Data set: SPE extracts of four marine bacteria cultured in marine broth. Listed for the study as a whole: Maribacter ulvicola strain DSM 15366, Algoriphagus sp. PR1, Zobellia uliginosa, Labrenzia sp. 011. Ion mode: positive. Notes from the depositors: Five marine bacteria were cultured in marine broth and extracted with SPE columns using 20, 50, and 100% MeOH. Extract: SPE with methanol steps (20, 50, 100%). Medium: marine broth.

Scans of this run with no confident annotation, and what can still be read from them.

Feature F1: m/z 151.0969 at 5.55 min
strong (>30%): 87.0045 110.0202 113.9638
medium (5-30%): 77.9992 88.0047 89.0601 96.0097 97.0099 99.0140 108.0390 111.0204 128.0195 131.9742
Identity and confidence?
Tentative composition C6H15O4+. Some main peaks are unassigned, so the spectrum may be mixed.

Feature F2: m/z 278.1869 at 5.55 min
strong (>30%): 84.0562 [C3H6N3+] 278.1863 [C15H24N3O2+ precursor]
medium (5-30%): 70.0660 [C4H8N+] 86.0970 [C5H12N+] 107.0496 [C7H7O+] 120.0808 [C8H10N+] 128.0457 [C4H6N3O2+] 136.0757 [C8H10NO+] 150.1027 [C8H12N3+] 213.9232 260.1756 [C15H22N3O+ (H2O lost)] 261.1239
What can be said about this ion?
Tentative composition C15H24N3O2+.

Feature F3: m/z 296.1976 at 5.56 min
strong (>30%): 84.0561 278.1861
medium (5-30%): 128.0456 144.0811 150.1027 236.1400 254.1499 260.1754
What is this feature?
Precursor loses H2O to 278.1861, 2 H2O to 260.1754. Candidate ion formulas, none certain: C15H26N3O3+ (89% of fragment height). If right, neutral C15H25N3O3, [M+H]+. If C15H26N3O3+: peaks explained: 278.1861 C15H24N3O2+, 260.1754 C15H22N3O+, 254.1499 C12H20N3O3+, 236.1400 C12H18N3O2+, 150.1027 C8H12N3+, 144.0811 C10H10N+, 128.0456 C4H6N3O2+, 84.0561 C3H6N3+. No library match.

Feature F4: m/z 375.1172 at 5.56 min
strong (>30%): 70.0658 [C4H8N+] 126.0916 [C7H12NO+] 211.0843 [C11H12N2NaO+]
medium (5-30%): 72.0816 [C4H10N+] 84.0812 [C5H10N+] 86.0971 [C5H12N+] 116.0706 [C5H10NO2+] 240.1213 303.1316 [C14H20N2NaO4+ (C2O3 lost)] 331.1261 [C15H20N2NaO5+ (CO2 lost)] 375.1129 [C16H20N2NaO7+ precursor]
weak (<5%): 120.0808 [C8H10N+]
What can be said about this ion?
Tentatively Cc1cc2nc(C(=O)O)c(=O)n(CC(O)C(O)C(O)CO)c2cc1C (C16H20N2O7, [M+Na]+). Another ion of the same compound would help confirm this.

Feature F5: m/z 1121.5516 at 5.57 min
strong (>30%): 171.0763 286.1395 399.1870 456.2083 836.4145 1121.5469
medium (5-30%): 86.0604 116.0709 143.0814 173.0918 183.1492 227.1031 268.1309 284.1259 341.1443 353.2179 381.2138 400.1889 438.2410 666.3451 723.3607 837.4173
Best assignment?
Low-mass fragments fit 173.0918 C7H13N2O3+, 171.0763 C7H11N2O3+, 143.0814 C6H11N2O2+, 116.0709 C5H10NO2+, 86.0604 C4H8NO+. Formula: undetermined. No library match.

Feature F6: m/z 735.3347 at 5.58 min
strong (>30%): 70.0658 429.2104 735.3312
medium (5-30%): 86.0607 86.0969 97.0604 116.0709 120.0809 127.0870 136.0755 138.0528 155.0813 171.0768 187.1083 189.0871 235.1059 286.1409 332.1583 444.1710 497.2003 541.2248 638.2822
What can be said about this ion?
Low-mass fragments fit 127.0870 C6H11N2O+, 120.0809 C8H10N+, 116.0709 C5H10NO2+, 86.0969 C5H12N+, 86.0607 C4H8NO+, 70.0658 C4H8N+. Formula: undetermined. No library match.

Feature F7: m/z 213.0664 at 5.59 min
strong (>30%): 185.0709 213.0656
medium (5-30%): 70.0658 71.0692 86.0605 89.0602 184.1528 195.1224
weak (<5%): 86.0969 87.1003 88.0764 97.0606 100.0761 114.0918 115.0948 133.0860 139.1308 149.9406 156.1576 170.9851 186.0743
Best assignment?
Tentative composition C12H9N2O2+.

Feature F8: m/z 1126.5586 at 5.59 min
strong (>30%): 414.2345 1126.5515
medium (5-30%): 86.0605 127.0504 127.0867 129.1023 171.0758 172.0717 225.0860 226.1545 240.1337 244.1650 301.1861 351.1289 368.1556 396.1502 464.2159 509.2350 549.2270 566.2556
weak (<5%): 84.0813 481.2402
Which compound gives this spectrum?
Low-mass fragments fit 171.0758 C7H11N2O3+, 129.1023 C6H13N2O+, 127.0867 C6H11N2O+, 86.0605 C4H8NO+, 84.0813 C5H10N+. Formula: undetermined. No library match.

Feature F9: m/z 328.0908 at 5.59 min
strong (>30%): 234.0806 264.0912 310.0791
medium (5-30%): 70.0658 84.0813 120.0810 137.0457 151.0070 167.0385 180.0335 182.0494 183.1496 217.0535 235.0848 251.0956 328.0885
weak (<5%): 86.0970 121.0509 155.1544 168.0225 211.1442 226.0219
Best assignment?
Precursor loses H2O to 310.0791. Low-mass fragments fit 120.0810 C8H10N+, 84.0813 C5H10N+, 70.0658 C4H8N+. Formula: undetermined. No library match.

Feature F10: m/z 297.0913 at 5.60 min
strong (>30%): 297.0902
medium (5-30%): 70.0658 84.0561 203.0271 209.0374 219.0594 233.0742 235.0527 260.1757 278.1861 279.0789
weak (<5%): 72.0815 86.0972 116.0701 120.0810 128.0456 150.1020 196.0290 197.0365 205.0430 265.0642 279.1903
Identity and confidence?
Precursor loses CH2O2 + H2O to 233.0742. Low-mass fragments fit 120.0810 C8H10N+, 116.0701 C5H10NO2+, 86.0972 C5H12N+, 72.0815 C4H10N+, 70.0658 C4H8N+. Candidate ion formulas, none certain: C13H17N2O4S+ (78% of fragment height). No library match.

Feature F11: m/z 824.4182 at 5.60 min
strong (>30%): 70.0658 [C4H8N+] 127.0867 [C6H11N2O+] 155.0812 [C7H11N2O2+]
medium (5-30%): 86.0604 [C4H8NO+] 86.0969 [C5H12N+] 143.0819 [C6H11N2O2+] 171.0763 [C7H11N2O3+] 183.1490 [C10H19N2O+] 268.1298 353.2162 500.2682 535.2856 670.3361 824.4166 [C36H58N9O13+ precursor]
weak (<5%): 120.0808 [C8H10N+] 211.1445 [C11H19N2O2+] 250.1187 [C12H16N3O3+] 325.1503
Annotation?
Ion C36H58N9O13+, likely [M+H]+ of C36H57N9O13; structure open.

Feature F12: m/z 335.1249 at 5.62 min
strong (>30%): 275.1025 [C14H15N2O4+ (C2H4O2 lost)] 335.1235 [C16H19N2O6+ precursor]
medium (5-30%): 70.0658 [C4H8N+] 71.0787 120.0813 [C8H10N+] 214.0857 [C13H12NO2+] 215.0821 [C12H11N2O2+] 229.0974 [C13H13N2O2+] 276.1074 289.1170 [C15H17N2O4+ (CH2O2 lost)] 317.1130 [C16H17N2O5+ (H2O lost)]
weak (<5%): 71.0749
Which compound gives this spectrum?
Tentative composition C16H19N2O6+.
Chance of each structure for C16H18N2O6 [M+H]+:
- COCC(=O)N1CC2CC1C(=O)N(CC(=O)O)c1ccccc1O2 0.12
- other 0.88

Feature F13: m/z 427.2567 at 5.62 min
strong (>30%): 70.0658 [C4H8N+] 195.1123 [C10H15N2O2+] 215.1388 [C10H19N2O3+]
medium (5-30%): 72.0813 [C4H10N+] 84.0814 [C5H10N+] 86.0605 [C4H8NO+] 86.0971 [C5H12N+] 116.0707 [C5H10NO2+] 120.0807 [C8H10N+] 127.0868 [C6H11N2O+] 128.1073 [C7H14NO+] 139.1230 [C8H15N2+] 155.0816 [C7H11N2O2+] 167.1178 [C9H15N2O+] 185.1284 [C9H17N2O2+] 213.1229 [C10H17N2O3+] 272.1611 [C12H22N3O4+] 427.2534 [C20H35N4O6+ precursor]
weak (<5%): 102.0557 [C4H8NO2+] 110.0713 [C5H8N3+] 229.1541 [C11H21N2O3+]
Annotation?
Ion C20H35N4O6+, likely [M+H]+ of C20H34N4O6; structure open. Class: Polypeptides.
Chance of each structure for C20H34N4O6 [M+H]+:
- CC(=O)NC(CC(C)C)C(=O)NCC(=O)N1CCCC1C(=O)NC(C(=O)O)C(C)C (in silico) 0.12
- other 0.88

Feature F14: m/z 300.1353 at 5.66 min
strong (>30%): 175.0866 [C10H11N2O+] 282.1234 [C16H16N3O2+ (H2O lost)] 300.1343 [C16H18N3O3+ precursor]
medium (5-30%): 70.0658 [C4H8N+] 113.0712 [C5H9N2O+] 130.0653 [C9H8N+] 139.0865 [C7H11N2O+] 146.0597 [C9H8NO+] 155.0814 [C7H11N2O2+] 157.0760 [C10H9N2+] 167.0814 [C8H11N2O2+] 179.0820 [C9H11N2O2+] 185.0712 [C11H9N2O+] 211.0481 229.0590 254.1292 [C15H16N3O+ (CH2O2 lost)] 283.1069 [C16H15N2O3+ (NH3 lost)] 283.1290
weak (<5%): 188.0707 [C11H10NO2+] 282.0907
What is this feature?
[M+H]+ of C16H17N3O3; a weak lead is O=C1C2CC3(O)c4ccccc4NC3N2C(=O)C2CCCN12 or something close to it. Class: Indoles and derivatives.
Chance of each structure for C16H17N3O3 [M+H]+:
- O=C1C2CC3(O)c4ccccc4NC3N2C(=O)C2CCCN12 0.52
- other 0.48

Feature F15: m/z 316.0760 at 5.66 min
strong (>30%): 270.0873 [C14H12N3O3+ (CH2S lost)] 316.0749 [C15H14N3O3S+ precursor]
medium (5-30%): 226.0971 [C13H12N3O+ (C2H2O2S lost)] 271.0909
Identity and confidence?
Tentative composition C15H14N3O3S+.
